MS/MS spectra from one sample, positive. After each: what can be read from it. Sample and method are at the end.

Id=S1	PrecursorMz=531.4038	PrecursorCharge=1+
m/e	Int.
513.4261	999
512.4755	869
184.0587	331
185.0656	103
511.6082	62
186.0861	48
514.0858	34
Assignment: Tentative composition C33H55O5+. This scan alone may not settle the call. Some main peaks are unassigned, so the spectrum may be mixed. Elutes at 7.8 min.

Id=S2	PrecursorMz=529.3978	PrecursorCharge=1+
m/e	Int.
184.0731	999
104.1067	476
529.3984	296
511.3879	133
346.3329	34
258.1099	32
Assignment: Candidate ion formulas, none certain: C32H53N2O4+ (89% of fragment height); C25H58N2O7P+ (100% of fragment height). If right, neutral C32H52N2O4, [M+H]+. If C32H53N2O4+: assigned ions: 511.3879 C32H51N2O3+, 104.1067 C5H14NO+. Losses from the precursor: H2O to 511.3879. Elutes at 7.7 min.

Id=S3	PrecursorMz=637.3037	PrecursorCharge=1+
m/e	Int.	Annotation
581.2419	999	C29H43O8P2+ (loss of C4H8)
525.1798	373	C25H35O8P2+
393.0859	160	C15H23O8P2+
637.3049	137	C33H51O8P2+ precursor
337.0233	64	C11H15O8P2+
469.1172	43	C21H27O8P2+
Assignment: Tentative composition C33H51O8P2+. This ion alone may not settle the call. Confidence 0.70. Elutes at 7.9 min.

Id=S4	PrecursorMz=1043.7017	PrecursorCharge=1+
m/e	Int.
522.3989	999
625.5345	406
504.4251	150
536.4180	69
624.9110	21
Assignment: The ion is C52H105N2O14P2+. This scan alone may not settle the call. Some main peaks are unassigned, so the spectrum may be mixed. Elutes at 7.8 min.

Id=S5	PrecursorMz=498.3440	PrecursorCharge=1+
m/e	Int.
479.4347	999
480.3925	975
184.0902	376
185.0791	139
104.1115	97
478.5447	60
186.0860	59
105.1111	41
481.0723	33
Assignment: Tentative composition C24H51NO7P+. The selected precursor is its M+2 isotope peak. Elutes at 7.7 min.

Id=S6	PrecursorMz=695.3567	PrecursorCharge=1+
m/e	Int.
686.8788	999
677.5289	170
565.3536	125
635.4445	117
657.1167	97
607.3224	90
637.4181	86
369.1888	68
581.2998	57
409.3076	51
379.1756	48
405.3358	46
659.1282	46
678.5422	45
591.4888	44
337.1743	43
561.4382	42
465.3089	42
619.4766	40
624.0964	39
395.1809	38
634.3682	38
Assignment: Tentative composition C35H57N2O8P2+. This ion alone may not settle the call. Some main peaks are unassigned, so the spectrum may be mixed. Elutes at 7.9 min.

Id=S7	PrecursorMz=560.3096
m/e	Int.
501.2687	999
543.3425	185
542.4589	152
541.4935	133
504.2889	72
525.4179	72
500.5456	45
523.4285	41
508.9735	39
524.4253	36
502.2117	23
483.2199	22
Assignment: The ion is C26H52KNO7P+. This scan alone may not settle the call. Elutes at 7.9 min.

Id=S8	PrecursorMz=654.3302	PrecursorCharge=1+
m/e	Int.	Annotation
581.2415	999	C29H43O8P2+ (loss of C4H11N)
637.3052	418	C33H51O8P2+ (loss of NH3)
525.1777	350	C25H35O8P2+
654.3312	201	C33H54NO8P2+ precursor
184.0732	175	C5H15NO4P+
598.2679	171	C29H46NO8P2+ (loss of C4H8)
369.1826	149	C19H30O5P+
393.0825	56
313.1192	45	C15H22O5P+
542.2017	42
256.0268	38
160.8283	37
512.0100	34
309.6968	33
183.7867	33
172.2014	30
532.6114	30
521.7870	28
224.2221	28
229.1126	28
Assignment: Tentative composition C33H54NO8P2+. Confidence 0.58. Elutes at 7.9 min.
Possible structures for C33H50O8P2 [M+NH4]+ (probability): CC(C)(C)c1ccc(OP2(=O)OCC3(CO2)COP(=O)(Oc2ccc(C(C)(C)C)cc2C(C)(C)C)OC3)c(C(C)(C)C)c1, p=33%; other, p=67%

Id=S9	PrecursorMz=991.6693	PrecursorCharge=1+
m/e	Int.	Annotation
496.3203	999	C34H42NO2+
599.4443	463	C29H63N2O10+
478.3319	161	C31H44NO3+
510.3708	71
Assignment: The ion is C48H101N2O14P2+. This scan alone may not settle the call. Confidence 0.97. Elutes at 7.7 min.

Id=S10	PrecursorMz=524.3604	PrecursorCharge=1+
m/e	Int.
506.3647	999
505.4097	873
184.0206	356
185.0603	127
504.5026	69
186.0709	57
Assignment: The ion is C26H53NO7P+. The selected precursor is its M+2 isotope peak. Elutes at 7.8 min.

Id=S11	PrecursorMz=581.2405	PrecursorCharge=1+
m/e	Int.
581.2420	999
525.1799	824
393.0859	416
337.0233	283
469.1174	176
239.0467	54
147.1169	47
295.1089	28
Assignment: Candidate ion formulas, none certain: C23H42NaO15+ (100% of fragment height); C29H43O8P2+ (100% of fragment height). Losses from the precursor: C4H8 to 525.1799. Low-mass fragments fit 147.1169 C11H15+. Elutes at 8.0 min.

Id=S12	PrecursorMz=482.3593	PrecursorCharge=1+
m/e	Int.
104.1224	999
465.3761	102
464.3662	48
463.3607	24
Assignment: The ion is C24H53NO6P+. This scan alone may not settle the call. Some main peaks are unassigned, so the spectrum may be mixed. Elutes at 8.3 min.

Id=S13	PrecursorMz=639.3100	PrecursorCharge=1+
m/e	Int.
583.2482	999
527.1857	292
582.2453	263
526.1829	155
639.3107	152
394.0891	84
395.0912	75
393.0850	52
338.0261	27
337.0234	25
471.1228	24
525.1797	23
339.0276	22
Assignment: Candidate ion formulas, none certain: C31H47N2O12+ (67% of fragment height). Losses from the precursor: C4H8 to 583.2482. Elutes at 8.0 min.

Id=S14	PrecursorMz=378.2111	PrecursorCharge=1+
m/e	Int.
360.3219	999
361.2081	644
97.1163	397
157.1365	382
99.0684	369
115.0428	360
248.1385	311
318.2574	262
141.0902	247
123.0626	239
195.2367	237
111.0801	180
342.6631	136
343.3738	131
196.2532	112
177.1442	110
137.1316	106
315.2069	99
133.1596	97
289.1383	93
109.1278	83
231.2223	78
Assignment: Low-mass fragments fit 137.1316 C10H17+, 111.0801 C7H11O+. Elutes at 7.9 min.

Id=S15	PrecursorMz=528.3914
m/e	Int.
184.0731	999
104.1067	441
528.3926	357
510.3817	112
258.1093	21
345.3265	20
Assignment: Candidate ion formulas, none certain: C28H55N3O4P+ (94% of fragment height). Losses from the precursor: H2O to 510.3817. Low-mass fragments fit 104.1067 C5H14NO+. Possible markers: 104.1067 (choline). Elutes at 7.7 min.

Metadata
Mass spectrometer: LTQ Velos ETD
This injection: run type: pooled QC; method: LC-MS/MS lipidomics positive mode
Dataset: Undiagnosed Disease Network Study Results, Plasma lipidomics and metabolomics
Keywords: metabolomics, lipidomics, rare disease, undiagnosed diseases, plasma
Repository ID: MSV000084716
